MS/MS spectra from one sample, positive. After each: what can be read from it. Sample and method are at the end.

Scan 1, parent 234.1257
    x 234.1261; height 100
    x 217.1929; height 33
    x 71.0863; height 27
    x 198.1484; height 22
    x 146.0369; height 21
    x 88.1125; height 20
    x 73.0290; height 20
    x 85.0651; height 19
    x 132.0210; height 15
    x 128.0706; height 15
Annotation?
Precursor loses HCl to 198.1484. Low-mass fragments fit 128.0706 C6H10NO2+, 88.1125 C5H14N+, 85.0651 C5H9O+, 73.0290 C3H5O2+. Retention 466 s.

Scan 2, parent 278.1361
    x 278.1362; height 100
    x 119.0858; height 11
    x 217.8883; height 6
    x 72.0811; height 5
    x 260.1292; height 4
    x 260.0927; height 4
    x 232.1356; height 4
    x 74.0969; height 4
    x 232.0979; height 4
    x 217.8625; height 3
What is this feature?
Ion formula C13H21NNaO4+; adduct and structure open. This ion alone may not settle the call. Retention 237 s.

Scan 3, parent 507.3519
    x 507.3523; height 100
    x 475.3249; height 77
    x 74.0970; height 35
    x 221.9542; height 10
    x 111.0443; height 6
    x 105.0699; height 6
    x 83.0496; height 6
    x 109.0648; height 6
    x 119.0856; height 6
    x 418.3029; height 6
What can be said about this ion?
Low-mass fragments fit 119.0856 C9H11+, 111.0443 C6H7O2+, 109.0648 C7H9O+, 105.0699 C8H9+, 83.0496 C5H7O+, 74.0970 C4H12N+. Retention 336 s.

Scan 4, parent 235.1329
    x 179.1067; height 100; id C11H15O2+ loss of C3H4O
    x 217.1224; height 63; id C14H17O2+ loss of H2O
    x 57.0706; height 32; id C4H9+
    x 175.1482; height 20
    x 109.1014; height 19; id C8H13+
    x 95.0858; height 19; id C7H11+
    x 133.1015; height 18; id C10H13+
    x 121.1013; height 17; id C9H13+
    x 235.1336; height 15; id C14H19O3+ precursor
    x 81.0704; height 15; id C6H9+
Which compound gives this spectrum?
Ion C14H19O3+, likely [M+H]+ of C14H18O3; structure open. Estimated probability 0.83. Retention 589 s.

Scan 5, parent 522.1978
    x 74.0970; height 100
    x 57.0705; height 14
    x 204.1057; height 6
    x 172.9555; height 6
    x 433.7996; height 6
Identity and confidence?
Low-mass fragments fit 74.0970 C4H12N+, 57.0705 C4H9+. Retention 607 s.

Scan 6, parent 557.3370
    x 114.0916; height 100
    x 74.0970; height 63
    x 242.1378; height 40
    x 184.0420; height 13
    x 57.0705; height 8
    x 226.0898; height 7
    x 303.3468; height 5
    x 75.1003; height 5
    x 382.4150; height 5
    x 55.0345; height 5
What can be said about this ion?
Low-mass fragments fit 114.0916 C6H12NO+, 74.0970 C4H12N+, 57.0705 C4H9+. Retention 429 s.

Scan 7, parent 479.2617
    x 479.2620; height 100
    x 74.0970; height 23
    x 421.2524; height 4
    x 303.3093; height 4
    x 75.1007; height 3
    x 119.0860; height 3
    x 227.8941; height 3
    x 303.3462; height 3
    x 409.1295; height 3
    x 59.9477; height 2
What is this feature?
Low-mass fragments fit 119.0860 C9H11+, 74.0970 C4H12N+. Retention 501 s.

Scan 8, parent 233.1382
    x 127.0755; height 100; id C7H11O2+
    x 89.0602; height 92; id C4H9O2+
    x 133.0859; height 29; id C6H13O3+
    x 83.0497; height 23; id C5H7O+
    x 187.1111; height 19
    x 145.1012; height 15
    x 159.0805; height 14
    x 187.0747; height 13
    x 131.0858; height 13; id C10H11+
    x 173.0966; height 9
Annotation?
Ion C11H21O5+, likely [M+H]+ of C11H20O5; structure open. Estimated probability 0.86. Retention 180 s.

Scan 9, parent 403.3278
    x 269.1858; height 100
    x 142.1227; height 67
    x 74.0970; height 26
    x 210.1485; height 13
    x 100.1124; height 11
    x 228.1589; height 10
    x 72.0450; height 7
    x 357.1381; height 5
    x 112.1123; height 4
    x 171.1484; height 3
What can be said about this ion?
Low-mass fragments fit 142.1227 C8H16NO+, 100.1124 C6H14N+, 74.0970 C4H12N+, 72.0450 C3H6NO+. Retention 185 s.

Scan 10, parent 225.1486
    x 57.0342; height 100; id C3H5O+
    x 107.0859; height 76; id C8H11+
    x 147.1169; height 69; id C11H15+ loss of C2H6O3
    x 97.0652; height 63; id C6H9O+
    x 93.0703; height 58; id C7H9+
    x 109.1015; height 52; id C8H13+
    x 207.1383; height 49; id C13H19O2+ loss of H2O
    x 151.1118; height 48; id C10H15O+ loss of C3H6O2
    x 133.1013; height 42; id C10H13+ loss of C3H8O3
    x 81.0704; height 31; id C6H9+
What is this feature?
Ion C13H21O3+, likely [M+H]+ of C13H20O3; structure open. Estimated probability 0.84. Retention 413 s.

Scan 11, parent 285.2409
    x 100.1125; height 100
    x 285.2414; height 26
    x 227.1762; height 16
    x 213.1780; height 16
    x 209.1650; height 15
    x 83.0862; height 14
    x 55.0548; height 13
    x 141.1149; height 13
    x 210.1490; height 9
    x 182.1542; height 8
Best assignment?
Low-mass fragments fit 83.0862 C6H11+, 55.0548 C4H7+. Retention 157 s.

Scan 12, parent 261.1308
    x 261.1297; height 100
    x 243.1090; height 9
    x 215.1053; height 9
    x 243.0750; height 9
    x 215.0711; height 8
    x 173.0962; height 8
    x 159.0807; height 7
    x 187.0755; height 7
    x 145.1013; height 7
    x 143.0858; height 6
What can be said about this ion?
Low-mass fragments fit 145.1013 C11H13+, 143.0858 C11H11+. Retention 148 s.

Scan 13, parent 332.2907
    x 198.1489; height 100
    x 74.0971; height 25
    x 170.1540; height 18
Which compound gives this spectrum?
Low-mass fragments fit 170.1540 C10H20NO+, 74.0971 C4H12N+. Retention 278 s.

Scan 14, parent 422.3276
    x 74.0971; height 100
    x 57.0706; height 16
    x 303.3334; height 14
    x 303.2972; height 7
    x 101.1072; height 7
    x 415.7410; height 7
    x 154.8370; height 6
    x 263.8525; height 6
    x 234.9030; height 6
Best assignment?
Ranked ion formulas (unconfirmed): C26H40N5+ (score 0.17, explains 38%); C25H44NO4+ (score 0.10, explains 30%). Low-mass fragments fit 101.1072 C5H13N2+, 74.0971 C4H12N+. Retention 587 s.

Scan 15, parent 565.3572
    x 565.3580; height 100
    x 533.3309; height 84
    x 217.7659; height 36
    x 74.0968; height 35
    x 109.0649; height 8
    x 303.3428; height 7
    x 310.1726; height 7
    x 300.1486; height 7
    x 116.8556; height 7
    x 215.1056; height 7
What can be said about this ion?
Low-mass fragments fit 109.0649 C7H9O+, 74.0968 C4H12N+. Retention 304 s.

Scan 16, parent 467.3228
    x 96.0811; height 100; id C6H10N+
    x 210.1493; height 98; id C12H20NO2+
    x 449.3113; height 83
    x 97.0652; height 64; id C6H9O+
    x 74.0970; height 52; id C4H12N+
    x 354.2382; height 41
    x 337.2097; height 28
    x 100.1124; height 27; id C6H14N+
    x 209.1656; height 23; id C12H21N2O+
    x 182.1541; height 23; id C11H20NO+
Identity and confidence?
Ion C24H43N4O5+, likely [M+H]+ of C24H42N4O5; structure open. Class: Lactams. Estimated probability 0.84. Retention 207 s.

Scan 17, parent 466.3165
    x 74.0970; height 100; id C4H12N+
    x 217.7916; height 16
    x 57.0706; height 13; id C4H9+
Annotation?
Best ion formula, uncertain: C26H44NO6+. Estimated probability 0.86. Retention 511 s.

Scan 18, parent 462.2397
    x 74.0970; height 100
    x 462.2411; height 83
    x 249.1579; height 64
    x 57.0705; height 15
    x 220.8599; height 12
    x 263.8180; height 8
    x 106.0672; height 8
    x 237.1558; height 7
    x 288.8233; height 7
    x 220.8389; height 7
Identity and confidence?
Low-mass fragments fit 74.0970 C4H12N+, 57.0705 C4H9+. Retention 548 s.

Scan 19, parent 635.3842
    x 89.0602; height 100; id C4H9O2+
    x 133.0860; height 32; id C6H13O3+
    x 87.0446; height 13; id C4H7O2+
    x 217.7493; height 11
    x 131.0704; height 6; id C6H11O3+
    x 74.0970; height 6
    x 177.1115; height 5
    x 367.0974; height 4
    x 196.8023; height 3
    x 73.0652; height 3
What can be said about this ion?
[M+H]+ of C28H58O15, probably HO-PEG14-OH, OCCOCCOCCOCCOCCOCCOCCOCCOCCOCCOCCOCCOCCOCCO. Class: Organooxygen compounds. Estimated probability 0.82. Retention 244 s.
Structure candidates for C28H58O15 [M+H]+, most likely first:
HO-PEG14-OH, OCCOCCOCCOCCOCCOCCOCCOCCOCCOCCOCCOCCOCCOCCO 82%
not listed 18%

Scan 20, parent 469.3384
    x 451.3269; height 100
    x 74.0970; height 60; id C4H12N+
    x 469.3397; height 43; id C24H45N4O5+ precursor
    x 100.1124; height 35; id C6H14N+
    x 433.3173; height 33; id C24H41N4O3+ loss of 2 H2O
    x 324.2647; height 26; id C18H34N3O2+
    x 210.1477; height 24; id C10H18N4O+•
    x 207.1494; height 22; id C12H19N2O+
    x 209.1652; height 17; id C12H21N2O+
    x 81.0703; height 17; id C6H9+
Best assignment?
Best ion formula, uncertain: C24H45N4O5+. Estimated probability 0.57. Retention 196 s.

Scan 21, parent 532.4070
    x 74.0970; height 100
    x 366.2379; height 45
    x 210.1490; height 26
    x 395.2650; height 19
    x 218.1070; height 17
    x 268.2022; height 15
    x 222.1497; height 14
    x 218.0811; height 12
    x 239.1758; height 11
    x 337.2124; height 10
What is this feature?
Low-mass fragments fit 74.0970 C4H12N+. Retention 215 s.

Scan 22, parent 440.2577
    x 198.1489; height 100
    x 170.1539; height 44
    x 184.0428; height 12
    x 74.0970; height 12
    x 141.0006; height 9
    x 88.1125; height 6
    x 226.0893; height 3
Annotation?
Ranked ion formulas (unconfirmed): C22H38N3O4S+ (score 0.81, explains 85%). If right, neutral C22H37N3O4S, [M+H]+. If C22H38N3O4S+: assigned ions: 198.1489 C11H20NO2+, 184.0428 C8H10NO2S+, 170.1539 C10H20NO+, 141.0006 C6H5O2S+, 88.1125 C5H14N+, 74.0970 C4H12N+. Retention 547 s.

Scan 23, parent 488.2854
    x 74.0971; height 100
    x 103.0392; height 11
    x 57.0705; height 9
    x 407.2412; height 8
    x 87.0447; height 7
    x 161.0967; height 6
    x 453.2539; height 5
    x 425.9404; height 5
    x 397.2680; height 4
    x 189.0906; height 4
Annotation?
Low-mass fragments fit 103.0392 C4H7O3+, 87.0447 C4H7O2+, 74.0971 C4H12N+, 57.0705 C4H9+. Retention 464 s.

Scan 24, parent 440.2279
    x 74.0970; height 100; id C4H12N+
    x 210.1487; height 38; id C12H20NO2+
    x 196.1334; height 31; id C11H18NO2+
    x 168.1380; height 21; id C10H18NO+
    x 182.1541; height 12; id C11H20NO+
    x 100.1123; height 11; id C6H14N+
    x 57.0706; height 9; id C4H9+
    x 228.1604; height 9; id C12H22NO3+
    x 111.0443; height 8; id C6H7O2+
    x 128.0707; height 7; id C6H10NO2+
What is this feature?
Best ion formula, uncertain: C22H34NO8+. Estimated probability 0.85. Retention 319 s.
Structure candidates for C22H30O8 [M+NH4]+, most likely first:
Valtrate, CC(=O)OCC1=COC(OC(=O)CC(C)C)C2C1=CC(OC(=O)CC(C)C)C21CO1 23%
not listed 77%

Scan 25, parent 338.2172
    x 74.0970; height 100
    x 320.1129; height 13
    x 292.1189; height 9
    x 246.1136; height 8
    x 320.1506; height 7
    x 57.0705; height 7; id C4H9+
    x 274.1097; height 7
    x 232.0990; height 6
    x 218.0805; height 5
    x 278.1043; height 5
Best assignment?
Best ion formula, uncertain: C15H32NO7+. The call may need more than this one scan. Estimated probability 0.70. Retention 226 s.

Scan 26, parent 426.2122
    x 74.0970; height 100
    x 219.1369; height 13
    x 57.0706; height 10; id C4H9+
    x 345.1303; height 6
    x 303.3355; height 5
    x 345.1720; height 5
    x 391.1784; height 4
    x 143.0864; height 4; id C11H11+
    x 175.1116; height 4
    x 109.0652; height 4
Which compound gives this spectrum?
Best ion formula, uncertain: C21H32NO8+. This ion alone may not settle the call. Estimated probability 0.89. Retention 325 s.

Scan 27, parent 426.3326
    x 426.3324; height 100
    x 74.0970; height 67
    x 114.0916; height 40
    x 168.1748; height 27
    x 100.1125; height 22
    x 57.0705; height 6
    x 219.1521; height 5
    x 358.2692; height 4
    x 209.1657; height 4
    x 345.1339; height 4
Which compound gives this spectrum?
Ranked ion formulas (unconfirmed): C23H44N3O4+ (score 0.51, explains 68%). If right, neutral C23H43N3O4, [M+H]+. If C23H44N3O4+: fragment formulas: 209.1657 C12H21N2O+, 168.1748 C11H22N+, 114.0916 C6H12NO+, 100.1125 C6H14N+, 74.0970 C4H12N+, 57.0705 C4H9+. Retention 201 s.

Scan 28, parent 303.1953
    x 303.1956; height 100; id C19H27O3+ precursor
    x 193.0421; height 28
    x 171.1166; height 16; id C13H15+
    x 157.0651; height 16; id C11H9O+
    x 243.1737; height 16
    x 285.1857; height 15; id C19H25O2+ loss of H2O
    x 83.0861; height 14; id C6H11+
    x 257.1906; height 14; id C18H25O+ loss of CH2O2
    x 109.1013; height 14; id C8H13+
    x 119.0862; height 12; id C9H11+
Best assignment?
Ion formula C19H27O3+; adduct and structure open. Estimated probability 0.99. Retention 565 s.

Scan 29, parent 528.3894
    x 74.0970; height 100; id C4H12N+
    x 217.9488; height 20
    x 217.9230; height 13
    x 57.0707; height 12; id C4H9+
    x 237.2209; height 9
    x 122.0603; height 8; id C7H8NO+
    x 456.1306; height 6
    x 80.0054; height 6
    x 207.8651; height 6
    x 90.9838; height 6
Which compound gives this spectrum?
Best ion formula, uncertain: C29H54NO7+. This ion alone may not settle the call. Estimated probability 0.82. Retention 626 s.

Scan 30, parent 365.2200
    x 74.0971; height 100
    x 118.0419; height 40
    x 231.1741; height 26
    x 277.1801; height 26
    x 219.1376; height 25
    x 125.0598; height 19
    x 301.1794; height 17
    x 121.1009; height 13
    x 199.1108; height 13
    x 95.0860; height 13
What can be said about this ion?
Low-mass fragments fit 125.0598 C7H9O2+, 95.0860 C7H11+, 74.0971 C4H12N+. Retention 422 s.

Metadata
Source given for the study: environmental samples
MS platform: Q Exactive HF
Preparation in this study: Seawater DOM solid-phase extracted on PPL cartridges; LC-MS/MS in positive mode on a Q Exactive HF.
Run details: material: seawater dissolved organic matter; extract: PPL solid-phase extraction; method: LC-MS/MS positive mode, Q Exactive HF; setting: incubation experiment E3
Title: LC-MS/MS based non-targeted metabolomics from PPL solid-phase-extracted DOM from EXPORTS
Keywords: DOM, LC-MS/MS
Accession: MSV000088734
